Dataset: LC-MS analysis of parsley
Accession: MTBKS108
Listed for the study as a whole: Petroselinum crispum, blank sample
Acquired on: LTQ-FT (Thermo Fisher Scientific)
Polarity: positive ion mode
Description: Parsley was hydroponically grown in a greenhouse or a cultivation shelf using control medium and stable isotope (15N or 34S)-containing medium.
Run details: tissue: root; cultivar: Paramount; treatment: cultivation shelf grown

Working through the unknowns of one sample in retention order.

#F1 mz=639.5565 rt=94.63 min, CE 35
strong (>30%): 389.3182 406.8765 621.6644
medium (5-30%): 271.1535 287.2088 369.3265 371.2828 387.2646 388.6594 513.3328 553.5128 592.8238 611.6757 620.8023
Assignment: Best ion formula, uncertain: C39H75O6+. A better scan would help confirm this. Much of the strong signal is not assigned to this ion.

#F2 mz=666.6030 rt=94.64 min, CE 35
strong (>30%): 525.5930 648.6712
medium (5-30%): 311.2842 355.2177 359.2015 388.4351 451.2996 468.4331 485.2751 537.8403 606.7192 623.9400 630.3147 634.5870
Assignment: Best ion formula, uncertain: C41H80NO5+. Much of the strong signal is not assigned to this ion.

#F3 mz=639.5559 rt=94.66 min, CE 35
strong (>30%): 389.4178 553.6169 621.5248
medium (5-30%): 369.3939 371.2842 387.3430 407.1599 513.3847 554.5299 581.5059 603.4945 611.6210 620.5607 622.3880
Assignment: Best ion formula, uncertain: C39H75O6+. A better scan would help confirm this. Much of the strong signal is not assigned to this ion.

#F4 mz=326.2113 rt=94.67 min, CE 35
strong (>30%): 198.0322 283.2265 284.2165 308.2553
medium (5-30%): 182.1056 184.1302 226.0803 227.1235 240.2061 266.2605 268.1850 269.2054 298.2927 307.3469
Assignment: Best ion formula, uncertain: C21H28NO2+. A better scan would help confirm this. Much of the strong signal is not assigned to this ion.

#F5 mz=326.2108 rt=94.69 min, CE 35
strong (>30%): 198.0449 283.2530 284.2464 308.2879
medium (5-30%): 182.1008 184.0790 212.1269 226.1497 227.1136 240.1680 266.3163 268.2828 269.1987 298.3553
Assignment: Best ion formula, uncertain: C21H28NO2+. A better scan would help confirm this. Much of the strong signal is not assigned to this ion.

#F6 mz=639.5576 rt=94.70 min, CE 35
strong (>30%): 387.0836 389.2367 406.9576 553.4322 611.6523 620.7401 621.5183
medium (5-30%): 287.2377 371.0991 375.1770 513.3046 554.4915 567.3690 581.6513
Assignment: Best ion formula, uncertain: C39H75O6+. A better scan would help confirm this. Much of the strong signal is not assigned to this ion.

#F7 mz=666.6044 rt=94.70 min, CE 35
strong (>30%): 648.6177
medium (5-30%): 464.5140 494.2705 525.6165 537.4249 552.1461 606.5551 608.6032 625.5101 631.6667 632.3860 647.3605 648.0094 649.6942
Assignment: Best ion formula, uncertain: C41H80NO5+. A better scan would help confirm this. Much of the strong signal is not assigned to this ion.

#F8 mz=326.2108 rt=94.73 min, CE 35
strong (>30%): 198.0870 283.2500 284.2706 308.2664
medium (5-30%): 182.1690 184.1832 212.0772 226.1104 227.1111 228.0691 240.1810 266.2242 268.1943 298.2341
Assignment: Best ion formula, uncertain: C21H28NO2+. A better scan would help confirm this. Much of the strong signal is not assigned to this ion.

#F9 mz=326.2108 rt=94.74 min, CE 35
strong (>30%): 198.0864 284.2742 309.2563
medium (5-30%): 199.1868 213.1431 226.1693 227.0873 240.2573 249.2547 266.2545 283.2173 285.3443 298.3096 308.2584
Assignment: Best ion formula, uncertain: C21H28NO2+. A better scan would help confirm this. Much of the strong signal is not assigned to this ion.

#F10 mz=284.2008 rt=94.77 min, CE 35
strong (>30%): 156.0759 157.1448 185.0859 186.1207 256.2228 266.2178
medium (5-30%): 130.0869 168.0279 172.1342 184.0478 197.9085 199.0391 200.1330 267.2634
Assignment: Best ion formula, uncertain: C19H26NO+. A better scan would help confirm this. Much of the strong signal is not assigned to this ion. The spectrum may be mixed.

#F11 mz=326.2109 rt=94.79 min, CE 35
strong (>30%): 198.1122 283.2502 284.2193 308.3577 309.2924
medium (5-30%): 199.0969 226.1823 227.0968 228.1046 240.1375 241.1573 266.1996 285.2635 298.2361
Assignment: Best ion formula, uncertain: C21H28NO2+. A better scan would help confirm this. Much of the strong signal is not assigned to this ion.

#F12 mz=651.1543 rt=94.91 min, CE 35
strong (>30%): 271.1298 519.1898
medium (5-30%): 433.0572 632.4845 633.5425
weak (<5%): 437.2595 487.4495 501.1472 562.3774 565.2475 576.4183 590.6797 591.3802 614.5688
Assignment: Formula candidates: C22H36O20P+ (score 0.26, explains 47%). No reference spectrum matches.

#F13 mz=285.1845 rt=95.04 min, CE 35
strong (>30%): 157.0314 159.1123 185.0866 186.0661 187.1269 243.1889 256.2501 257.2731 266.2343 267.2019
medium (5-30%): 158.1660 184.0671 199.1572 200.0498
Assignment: Formula: undetermined. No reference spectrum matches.

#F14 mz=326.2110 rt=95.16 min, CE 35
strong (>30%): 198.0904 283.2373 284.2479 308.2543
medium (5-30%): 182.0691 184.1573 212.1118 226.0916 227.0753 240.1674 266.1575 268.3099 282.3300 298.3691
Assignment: Best ion formula, uncertain: C21H28NO2+. Much of the strong signal is not assigned to this ion.

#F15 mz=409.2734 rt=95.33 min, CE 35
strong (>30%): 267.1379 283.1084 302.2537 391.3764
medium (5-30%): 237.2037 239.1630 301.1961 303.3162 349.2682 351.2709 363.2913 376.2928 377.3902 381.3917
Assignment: Best ion formula, uncertain: C27H37O3+. Much of the strong signal is not assigned to this ion.

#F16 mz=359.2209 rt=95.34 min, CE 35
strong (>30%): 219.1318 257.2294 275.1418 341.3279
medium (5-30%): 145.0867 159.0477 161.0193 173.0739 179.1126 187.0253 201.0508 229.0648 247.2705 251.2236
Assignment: Best ion formula, uncertain: C22H31O4+. Much of the strong signal is not assigned to this ion.

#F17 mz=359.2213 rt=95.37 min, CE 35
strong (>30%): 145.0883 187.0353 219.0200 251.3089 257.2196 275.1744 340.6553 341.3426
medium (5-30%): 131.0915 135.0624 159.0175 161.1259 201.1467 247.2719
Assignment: Best ion formula, uncertain: C22H31O4+. Much of the strong signal is not assigned to this ion.

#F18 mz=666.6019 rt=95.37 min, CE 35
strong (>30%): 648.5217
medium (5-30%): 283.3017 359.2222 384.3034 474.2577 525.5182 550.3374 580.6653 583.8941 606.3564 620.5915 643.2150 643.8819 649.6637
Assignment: Best ion formula, uncertain: C41H80NO5+. A better scan would help confirm this. Much of the strong signal is not assigned to this ion.

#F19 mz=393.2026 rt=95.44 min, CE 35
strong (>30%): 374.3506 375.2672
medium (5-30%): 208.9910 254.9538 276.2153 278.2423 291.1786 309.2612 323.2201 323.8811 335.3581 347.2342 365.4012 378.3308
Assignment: Best ion formula, uncertain: C23H30NaO4+. Another ion of the same compound would help confirm this. Much of the strong signal is not assigned to this ion.

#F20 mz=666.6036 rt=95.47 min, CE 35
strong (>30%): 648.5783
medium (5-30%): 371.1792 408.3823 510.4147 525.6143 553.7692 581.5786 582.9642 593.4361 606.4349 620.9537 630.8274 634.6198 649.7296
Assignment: Best ion formula, uncertain: C41H80NO5+. A better scan would help confirm this. Much of the strong signal is not assigned to this ion.

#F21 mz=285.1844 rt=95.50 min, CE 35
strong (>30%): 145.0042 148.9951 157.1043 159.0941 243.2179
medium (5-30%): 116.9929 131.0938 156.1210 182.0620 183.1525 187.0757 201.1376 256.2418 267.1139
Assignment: Best ion formula, uncertain: C19H25O2+. A better scan would help confirm this. Much of the strong signal is not assigned to this ion.

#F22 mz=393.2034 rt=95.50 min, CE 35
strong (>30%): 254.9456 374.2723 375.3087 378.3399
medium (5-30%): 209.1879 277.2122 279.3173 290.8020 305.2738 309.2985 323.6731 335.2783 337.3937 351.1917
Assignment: Best ion formula, uncertain: C23H30NaO4+. Another ion of the same compound would help confirm this. Much of the strong signal is not assigned to this ion.

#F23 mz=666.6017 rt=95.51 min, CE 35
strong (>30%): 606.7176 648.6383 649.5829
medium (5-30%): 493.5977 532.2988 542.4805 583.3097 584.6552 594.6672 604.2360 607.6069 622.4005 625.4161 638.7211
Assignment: Best ion formula, uncertain: C41H80NO5+. A better scan would help confirm this. Much of the strong signal is not assigned to this ion.

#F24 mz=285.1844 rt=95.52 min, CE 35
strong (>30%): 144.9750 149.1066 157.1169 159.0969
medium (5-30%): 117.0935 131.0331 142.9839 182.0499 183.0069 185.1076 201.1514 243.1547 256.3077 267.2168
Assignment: Best ion formula, uncertain: C19H25O2+. A better scan would help confirm this. Much of the strong signal is not assigned to this ion.

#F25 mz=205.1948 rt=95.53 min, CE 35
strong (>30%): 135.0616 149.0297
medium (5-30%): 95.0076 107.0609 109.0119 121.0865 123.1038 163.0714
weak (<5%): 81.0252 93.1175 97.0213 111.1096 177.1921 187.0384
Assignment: Formula: undetermined. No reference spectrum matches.

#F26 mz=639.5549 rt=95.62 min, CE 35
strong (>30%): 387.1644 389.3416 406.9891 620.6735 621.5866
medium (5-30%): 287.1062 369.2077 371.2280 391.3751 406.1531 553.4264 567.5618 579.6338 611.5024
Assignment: Best ion formula, uncertain: C39H75O6+. A better scan would help confirm this. Much of the strong signal is not assigned to this ion.

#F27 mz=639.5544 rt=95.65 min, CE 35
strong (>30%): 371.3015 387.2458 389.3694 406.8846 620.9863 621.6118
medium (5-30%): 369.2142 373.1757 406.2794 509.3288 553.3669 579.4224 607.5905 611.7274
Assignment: Best ion formula, uncertain: C39H75O6+. A better scan would help confirm this. Much of the strong signal is not assigned to this ion.

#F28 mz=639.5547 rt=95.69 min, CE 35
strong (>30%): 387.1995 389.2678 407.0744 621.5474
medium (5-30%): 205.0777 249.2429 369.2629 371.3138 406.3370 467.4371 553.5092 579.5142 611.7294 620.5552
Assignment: Best ion formula, uncertain: C39H75O6+. Much of the strong signal is not assigned to this ion.

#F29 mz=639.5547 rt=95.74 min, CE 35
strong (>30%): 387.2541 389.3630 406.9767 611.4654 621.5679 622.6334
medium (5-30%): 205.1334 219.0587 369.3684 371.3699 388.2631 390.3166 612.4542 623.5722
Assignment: Best ion formula, uncertain: C39H75O6+. A better scan would help confirm this. Much of the strong signal is not assigned to this ion.
